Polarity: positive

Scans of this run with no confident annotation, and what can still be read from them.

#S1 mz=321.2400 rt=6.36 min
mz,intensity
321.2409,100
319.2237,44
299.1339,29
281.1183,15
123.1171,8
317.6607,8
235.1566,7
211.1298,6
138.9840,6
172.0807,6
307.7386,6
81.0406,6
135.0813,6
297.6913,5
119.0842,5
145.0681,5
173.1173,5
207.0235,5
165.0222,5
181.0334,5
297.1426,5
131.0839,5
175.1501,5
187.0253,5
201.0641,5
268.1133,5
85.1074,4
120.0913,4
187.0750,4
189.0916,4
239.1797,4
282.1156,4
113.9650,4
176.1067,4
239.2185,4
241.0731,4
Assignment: Composition C18H34NaO3+; not identified further. This ion alone may not settle the call.

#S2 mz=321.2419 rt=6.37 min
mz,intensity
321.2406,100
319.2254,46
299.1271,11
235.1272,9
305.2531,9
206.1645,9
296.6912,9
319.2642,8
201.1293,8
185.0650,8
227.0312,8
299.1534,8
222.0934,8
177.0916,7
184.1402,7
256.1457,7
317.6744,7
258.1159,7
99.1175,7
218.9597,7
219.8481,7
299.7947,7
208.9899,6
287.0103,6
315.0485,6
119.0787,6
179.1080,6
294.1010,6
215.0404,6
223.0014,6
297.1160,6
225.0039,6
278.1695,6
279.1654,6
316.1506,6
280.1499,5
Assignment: Best ion formula, uncertain: C20H33O3+.

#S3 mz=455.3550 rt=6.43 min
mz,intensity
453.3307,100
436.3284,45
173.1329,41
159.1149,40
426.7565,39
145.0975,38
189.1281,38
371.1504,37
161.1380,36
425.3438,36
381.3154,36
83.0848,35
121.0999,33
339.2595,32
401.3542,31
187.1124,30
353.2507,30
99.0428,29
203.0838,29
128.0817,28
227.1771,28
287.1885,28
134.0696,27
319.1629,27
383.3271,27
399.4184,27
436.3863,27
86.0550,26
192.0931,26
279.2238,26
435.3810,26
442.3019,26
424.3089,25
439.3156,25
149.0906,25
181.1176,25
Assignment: Neutral losses: CH2O to 425.3438. Fragments with one fitting formula: 173.1329 C13H17+, 128.0817 C5H10N3O+, 83.0848 C6H11+.

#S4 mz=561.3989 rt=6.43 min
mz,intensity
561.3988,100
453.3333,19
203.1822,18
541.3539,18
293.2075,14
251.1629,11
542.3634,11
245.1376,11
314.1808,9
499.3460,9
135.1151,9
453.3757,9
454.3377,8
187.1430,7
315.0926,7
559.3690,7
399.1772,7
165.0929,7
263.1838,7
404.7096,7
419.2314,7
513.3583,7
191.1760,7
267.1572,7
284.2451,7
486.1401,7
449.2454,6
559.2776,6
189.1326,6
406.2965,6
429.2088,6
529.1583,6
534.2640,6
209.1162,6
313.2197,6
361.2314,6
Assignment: Best ion formula, uncertain: C28H58NaO9+. A better scan would help confirm this.

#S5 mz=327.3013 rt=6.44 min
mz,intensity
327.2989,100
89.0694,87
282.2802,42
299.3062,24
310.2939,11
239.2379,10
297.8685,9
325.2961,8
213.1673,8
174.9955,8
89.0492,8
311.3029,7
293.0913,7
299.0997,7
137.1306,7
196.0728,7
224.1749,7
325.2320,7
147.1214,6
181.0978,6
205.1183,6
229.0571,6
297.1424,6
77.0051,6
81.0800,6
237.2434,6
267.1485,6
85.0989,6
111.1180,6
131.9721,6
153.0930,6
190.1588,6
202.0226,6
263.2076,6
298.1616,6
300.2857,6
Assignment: Composition C19H39N2O2+; not identified further. A better scan would help confirm this.

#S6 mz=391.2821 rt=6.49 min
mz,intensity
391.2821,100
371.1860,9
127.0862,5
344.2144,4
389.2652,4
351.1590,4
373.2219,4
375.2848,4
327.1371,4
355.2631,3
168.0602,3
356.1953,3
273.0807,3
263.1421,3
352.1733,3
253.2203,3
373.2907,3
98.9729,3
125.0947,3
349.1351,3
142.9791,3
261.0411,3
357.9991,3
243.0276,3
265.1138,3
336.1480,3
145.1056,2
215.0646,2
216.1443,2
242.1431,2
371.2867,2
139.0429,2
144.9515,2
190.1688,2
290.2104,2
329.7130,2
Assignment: Best ion formula, uncertain: C24H39O4+. A better scan would help confirm this.

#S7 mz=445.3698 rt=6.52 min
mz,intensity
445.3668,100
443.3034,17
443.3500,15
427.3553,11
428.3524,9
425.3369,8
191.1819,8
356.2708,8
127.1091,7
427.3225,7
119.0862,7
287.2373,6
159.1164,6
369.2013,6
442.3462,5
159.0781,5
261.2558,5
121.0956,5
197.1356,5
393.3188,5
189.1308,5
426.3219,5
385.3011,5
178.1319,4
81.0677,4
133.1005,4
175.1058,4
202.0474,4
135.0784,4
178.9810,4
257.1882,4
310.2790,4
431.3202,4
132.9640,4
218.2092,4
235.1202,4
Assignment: Best ion formula, uncertain: C29H49O3+. A better scan would help confirm this.

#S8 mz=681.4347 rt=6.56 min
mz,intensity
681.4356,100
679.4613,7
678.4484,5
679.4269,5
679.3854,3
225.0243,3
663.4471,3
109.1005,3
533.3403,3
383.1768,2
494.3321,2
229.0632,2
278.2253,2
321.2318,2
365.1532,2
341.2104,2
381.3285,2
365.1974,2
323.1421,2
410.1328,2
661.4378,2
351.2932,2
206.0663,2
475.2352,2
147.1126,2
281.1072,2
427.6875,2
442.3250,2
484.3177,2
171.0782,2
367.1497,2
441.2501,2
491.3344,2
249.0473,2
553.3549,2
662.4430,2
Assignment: Fragments with one fitting formula: 147.1126 C6H15N2O2+, 109.1005 C8H13+.

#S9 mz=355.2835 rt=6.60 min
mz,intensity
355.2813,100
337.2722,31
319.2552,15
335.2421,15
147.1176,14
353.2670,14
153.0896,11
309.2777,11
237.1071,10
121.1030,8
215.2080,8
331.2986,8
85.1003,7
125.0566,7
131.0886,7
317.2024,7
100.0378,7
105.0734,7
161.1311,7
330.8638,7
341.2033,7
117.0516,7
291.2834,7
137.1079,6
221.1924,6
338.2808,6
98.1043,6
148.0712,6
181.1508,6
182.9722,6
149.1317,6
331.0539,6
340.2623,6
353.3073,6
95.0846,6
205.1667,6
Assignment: Neutral losses: H2O to 337.2722, CH2O2 to 309.2777. Fragments with one fitting formula: 149.1317 C11H17+, 95.0846 C7H11+, 85.1003 C6H13+.

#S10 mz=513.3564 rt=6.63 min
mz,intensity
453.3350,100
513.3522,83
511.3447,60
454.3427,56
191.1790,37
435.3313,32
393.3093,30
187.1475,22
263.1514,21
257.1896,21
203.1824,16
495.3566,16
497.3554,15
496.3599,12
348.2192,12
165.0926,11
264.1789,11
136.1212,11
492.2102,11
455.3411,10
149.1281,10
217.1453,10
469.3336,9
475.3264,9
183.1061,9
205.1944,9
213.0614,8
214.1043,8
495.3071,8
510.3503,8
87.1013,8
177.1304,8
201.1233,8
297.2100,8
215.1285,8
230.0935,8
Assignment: Neutral losses: C2H4O2 to 453.3350. Fragments with one fitting formula: 149.1281 C6H17N2O2+.

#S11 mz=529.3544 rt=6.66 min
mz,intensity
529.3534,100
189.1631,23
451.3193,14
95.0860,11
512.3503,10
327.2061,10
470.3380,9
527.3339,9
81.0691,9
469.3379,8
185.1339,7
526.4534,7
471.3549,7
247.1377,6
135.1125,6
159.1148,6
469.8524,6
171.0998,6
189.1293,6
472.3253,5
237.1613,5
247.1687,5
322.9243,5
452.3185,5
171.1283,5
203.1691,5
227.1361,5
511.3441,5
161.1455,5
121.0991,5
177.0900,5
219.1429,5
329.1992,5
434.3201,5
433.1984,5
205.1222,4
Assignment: Best ion formula, uncertain: C32H49O6+. A better scan would help confirm this.

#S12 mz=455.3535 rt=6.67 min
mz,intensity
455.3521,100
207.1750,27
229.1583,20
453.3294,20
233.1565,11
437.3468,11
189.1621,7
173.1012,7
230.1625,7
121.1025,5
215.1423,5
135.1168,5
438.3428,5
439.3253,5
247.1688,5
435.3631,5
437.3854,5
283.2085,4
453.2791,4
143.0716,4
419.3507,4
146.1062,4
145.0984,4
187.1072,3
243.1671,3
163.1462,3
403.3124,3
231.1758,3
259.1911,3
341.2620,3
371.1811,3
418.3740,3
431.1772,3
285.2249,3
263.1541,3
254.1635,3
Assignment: Composition C30H47O3+; not identified further. A better scan would help confirm this.

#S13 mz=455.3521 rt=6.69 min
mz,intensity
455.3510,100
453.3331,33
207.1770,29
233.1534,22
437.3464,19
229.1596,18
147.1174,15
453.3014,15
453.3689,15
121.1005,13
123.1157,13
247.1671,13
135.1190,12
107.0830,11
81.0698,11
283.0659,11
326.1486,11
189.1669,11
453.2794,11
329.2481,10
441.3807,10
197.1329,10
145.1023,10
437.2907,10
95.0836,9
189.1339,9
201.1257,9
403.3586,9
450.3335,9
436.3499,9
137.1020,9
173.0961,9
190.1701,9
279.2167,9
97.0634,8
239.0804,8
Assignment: Composition C30H47O3+; not identified further.

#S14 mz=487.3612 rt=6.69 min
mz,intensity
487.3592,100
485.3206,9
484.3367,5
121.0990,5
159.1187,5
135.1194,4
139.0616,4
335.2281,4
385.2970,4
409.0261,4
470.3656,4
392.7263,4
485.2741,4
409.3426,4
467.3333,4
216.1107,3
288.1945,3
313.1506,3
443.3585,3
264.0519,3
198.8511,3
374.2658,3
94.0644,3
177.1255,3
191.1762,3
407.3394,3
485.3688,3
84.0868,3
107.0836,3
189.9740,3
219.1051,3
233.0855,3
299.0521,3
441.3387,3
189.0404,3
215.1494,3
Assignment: Best ion formula, uncertain: C25H52NaO7+. A better scan would help confirm this.

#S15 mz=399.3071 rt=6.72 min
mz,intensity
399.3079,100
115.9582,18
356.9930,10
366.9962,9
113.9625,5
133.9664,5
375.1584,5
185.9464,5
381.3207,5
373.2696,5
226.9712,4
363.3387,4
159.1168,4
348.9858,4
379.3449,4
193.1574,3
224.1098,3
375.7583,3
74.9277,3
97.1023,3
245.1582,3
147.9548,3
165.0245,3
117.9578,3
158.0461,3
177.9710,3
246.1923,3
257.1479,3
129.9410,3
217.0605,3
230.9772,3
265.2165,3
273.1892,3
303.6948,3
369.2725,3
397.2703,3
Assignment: Best ion formula, uncertain: C21H44NaO5+. This ion alone may not settle the call.

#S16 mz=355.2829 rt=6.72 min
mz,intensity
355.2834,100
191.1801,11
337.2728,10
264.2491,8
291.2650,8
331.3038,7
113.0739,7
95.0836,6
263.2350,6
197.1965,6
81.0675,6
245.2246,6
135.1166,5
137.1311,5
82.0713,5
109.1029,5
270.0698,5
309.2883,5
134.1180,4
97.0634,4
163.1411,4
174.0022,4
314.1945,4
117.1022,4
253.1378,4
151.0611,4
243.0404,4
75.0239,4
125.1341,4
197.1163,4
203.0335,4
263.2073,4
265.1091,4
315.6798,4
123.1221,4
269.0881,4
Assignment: Best ion formula, uncertain: C21H39O4+. A better scan would help confirm this.
